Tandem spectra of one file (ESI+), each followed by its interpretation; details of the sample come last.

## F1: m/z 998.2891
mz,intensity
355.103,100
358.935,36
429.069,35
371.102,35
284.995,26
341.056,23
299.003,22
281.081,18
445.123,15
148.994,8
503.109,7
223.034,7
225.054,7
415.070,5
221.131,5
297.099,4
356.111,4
Likely siloxane background ion. A better scan would help confirm this. Estimated probability 0.93. Retention 12.3 min.

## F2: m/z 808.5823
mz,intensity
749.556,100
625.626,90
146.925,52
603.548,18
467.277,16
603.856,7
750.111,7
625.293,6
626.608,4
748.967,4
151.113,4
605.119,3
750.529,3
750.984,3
Tentative composition C44H84NNaO8P+. Another ion of the same compound would help confirm this. Retention 12.3 min.

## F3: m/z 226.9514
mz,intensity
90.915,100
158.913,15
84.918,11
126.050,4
Likely inorganic or metal-containing ion. Estimated probability 0.65. Retention 12.3 min.

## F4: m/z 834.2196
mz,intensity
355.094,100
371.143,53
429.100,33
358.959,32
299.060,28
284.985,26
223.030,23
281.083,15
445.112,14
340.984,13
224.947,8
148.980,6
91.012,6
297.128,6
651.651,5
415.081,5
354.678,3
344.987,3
Likely siloxane background ion. A better scan would help confirm this. Estimated probability 0.93. Retention 12.5 min.

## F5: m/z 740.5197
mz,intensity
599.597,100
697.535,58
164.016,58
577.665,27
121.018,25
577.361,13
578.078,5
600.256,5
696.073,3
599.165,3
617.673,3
The ion is C39H76NNaO8P+. A better scan would help confirm this. Retention 12.4 min.

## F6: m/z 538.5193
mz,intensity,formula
520.509,100,C34H66NO2+ (loss of H2O)
264.268,41,C18H34N+
502.499,15,C34H64NO+ (loss of 2 H2O)
147.108,8,
505.104,7,
147.101,6,C7H15O3+
520.554,5,
147.116,5,C11H15+
490.495,4,
223.064,3,
147.093,3,
A weak lead: Cer 34:1;O2, C34H67NO3, [M+H]+. Estimated probability 0.58. Retention 12.5 min.

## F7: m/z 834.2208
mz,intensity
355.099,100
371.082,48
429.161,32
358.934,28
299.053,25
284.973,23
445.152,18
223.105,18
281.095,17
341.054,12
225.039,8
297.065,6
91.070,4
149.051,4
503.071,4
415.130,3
Likely siloxane background ion. A better scan would help confirm this. Estimated probability 0.93. Retention 12.6 min.

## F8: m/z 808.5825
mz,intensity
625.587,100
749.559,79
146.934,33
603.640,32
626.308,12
Tentative composition C44H84NNaO8P+. Another ion of the same compound would help confirm this. Retention 12.5 min.

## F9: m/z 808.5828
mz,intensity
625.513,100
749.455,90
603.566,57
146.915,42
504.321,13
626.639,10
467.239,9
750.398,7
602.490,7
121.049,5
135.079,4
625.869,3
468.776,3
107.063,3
Tentative composition C44H84NNaO8P+. Retention 12.3 min.

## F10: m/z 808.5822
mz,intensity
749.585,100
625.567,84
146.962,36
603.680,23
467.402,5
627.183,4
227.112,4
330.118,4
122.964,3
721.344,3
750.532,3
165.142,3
Tentative composition C44H84NNaO8P+. Another ion of the same compound would help confirm this. Retention 12.4 min.

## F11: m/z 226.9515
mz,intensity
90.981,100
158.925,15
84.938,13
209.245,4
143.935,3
Likely inorganic or metal-containing ion. Estimated probability 0.65. Retention 12.5 min.

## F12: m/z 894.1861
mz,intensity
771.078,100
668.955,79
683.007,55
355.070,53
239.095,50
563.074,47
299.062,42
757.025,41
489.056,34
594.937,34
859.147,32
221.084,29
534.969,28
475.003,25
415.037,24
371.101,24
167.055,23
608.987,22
Losses from the precursor: H2O + NH3 to 859.147. Retention 12.3 min.

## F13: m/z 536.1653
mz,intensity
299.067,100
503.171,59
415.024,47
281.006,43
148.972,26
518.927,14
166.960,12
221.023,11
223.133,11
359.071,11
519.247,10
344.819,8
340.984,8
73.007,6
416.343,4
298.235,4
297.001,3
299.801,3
Likely siloxane background ion. A better scan would help confirm this. Estimated probability 0.93. Retention 12.5 min.

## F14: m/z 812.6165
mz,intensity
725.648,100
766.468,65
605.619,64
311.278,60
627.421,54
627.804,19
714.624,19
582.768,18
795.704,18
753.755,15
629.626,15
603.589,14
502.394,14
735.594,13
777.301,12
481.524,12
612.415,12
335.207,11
Tentative composition C46H87NO8P+. Retention 12.6 min.

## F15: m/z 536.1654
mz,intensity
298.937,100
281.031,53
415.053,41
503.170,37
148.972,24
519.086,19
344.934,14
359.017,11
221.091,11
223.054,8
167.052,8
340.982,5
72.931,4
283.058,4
Likely siloxane background ion. A better scan would help confirm this. Estimated probability 0.93. Retention 12.3 min.

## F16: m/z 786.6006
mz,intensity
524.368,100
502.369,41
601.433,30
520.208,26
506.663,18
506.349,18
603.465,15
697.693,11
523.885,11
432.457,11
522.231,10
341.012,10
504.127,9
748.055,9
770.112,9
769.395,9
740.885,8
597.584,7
Tentative composition C44H85NO8P+. Retention 12.6 min.

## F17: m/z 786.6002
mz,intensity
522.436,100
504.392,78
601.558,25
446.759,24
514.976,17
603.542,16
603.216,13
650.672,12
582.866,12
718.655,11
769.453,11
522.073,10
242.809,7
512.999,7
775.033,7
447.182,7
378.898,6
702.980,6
Tentative composition C44H85NO8P+. Retention 12.3 min.

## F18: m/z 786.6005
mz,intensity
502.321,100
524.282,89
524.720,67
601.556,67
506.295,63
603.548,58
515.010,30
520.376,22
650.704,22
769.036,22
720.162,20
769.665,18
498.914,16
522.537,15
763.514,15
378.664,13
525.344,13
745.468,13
Tentative composition C44H85NO8P+. Some main peaks are unassigned, so the spectrum may be mixed. Retention 12.5 min.

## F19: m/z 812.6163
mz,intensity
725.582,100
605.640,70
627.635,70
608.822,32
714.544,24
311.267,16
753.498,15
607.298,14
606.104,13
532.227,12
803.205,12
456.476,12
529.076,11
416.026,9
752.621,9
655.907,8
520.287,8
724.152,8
A weak lead: PC 38:3, C46H86NO8P, [M+H]+. Retention 12.4 min.

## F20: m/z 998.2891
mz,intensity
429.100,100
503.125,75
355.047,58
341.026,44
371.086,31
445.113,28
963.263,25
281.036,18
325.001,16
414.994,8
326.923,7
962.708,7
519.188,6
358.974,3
Likely siloxane background ion. A better scan would help confirm this. Estimated probability 0.93. Retention 12.3 min.

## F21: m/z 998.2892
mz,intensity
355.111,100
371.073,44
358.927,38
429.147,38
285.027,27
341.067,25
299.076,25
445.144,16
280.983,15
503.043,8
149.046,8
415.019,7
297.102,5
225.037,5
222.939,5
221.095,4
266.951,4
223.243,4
Likely siloxane background ion. A better scan would help confirm this. Estimated probability 0.93. Retention 12.4 min.

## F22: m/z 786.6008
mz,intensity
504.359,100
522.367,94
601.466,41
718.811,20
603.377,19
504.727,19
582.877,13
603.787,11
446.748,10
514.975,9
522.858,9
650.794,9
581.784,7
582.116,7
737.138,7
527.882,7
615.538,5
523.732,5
Tentative composition C44H85NO8P+. Retention 12.3 min.

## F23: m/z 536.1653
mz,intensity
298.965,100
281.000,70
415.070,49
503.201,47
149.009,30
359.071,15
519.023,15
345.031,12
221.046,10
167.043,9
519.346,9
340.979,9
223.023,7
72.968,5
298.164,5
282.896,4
Likely siloxane background ion. A better scan would help confirm this. Estimated probability 0.93. Retention 12.4 min.

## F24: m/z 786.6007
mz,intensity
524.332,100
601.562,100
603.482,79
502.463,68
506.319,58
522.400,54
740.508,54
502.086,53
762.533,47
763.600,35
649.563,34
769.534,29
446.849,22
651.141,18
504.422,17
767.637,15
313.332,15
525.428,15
Tentative composition C44H85NO8P+. A better scan would help confirm this. Retention 12.5 min.

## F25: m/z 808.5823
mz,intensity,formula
146.982,100,C2H5NaO4P+
625.516,70,
603.535,44,C39H71O4+
265.252,9,C18H33O+
467.253,8,C23H41NaO6P+
445.833,6,
337.717,6,
343.417,6,
377.460,6,
200.987,5,
163.115,4,
Tentative composition C44H84NNaO8P+. Another ion of the same compound would help confirm this. Estimated probability 0.82. Retention 12.3 min.

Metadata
Sample origin: Komagataella phaffii
Mass spectrometer: Orbitrap ID-X
Study design: Lipidomics of the yeast Komagataella phaffii by reverse-phase LC-MS/MS and MSn on an Orbitrap ID-X. The data set serves lipid annotation using MS3 fragmentation; no experimental groups are compared.
Method: reverse phase, positive mode, MSn (MS3) on Orbitrap ID-X
Material: yeast cells
Data set: Komagataella phaffii lipids RP IDX
Tags: yeast, RP, lipids
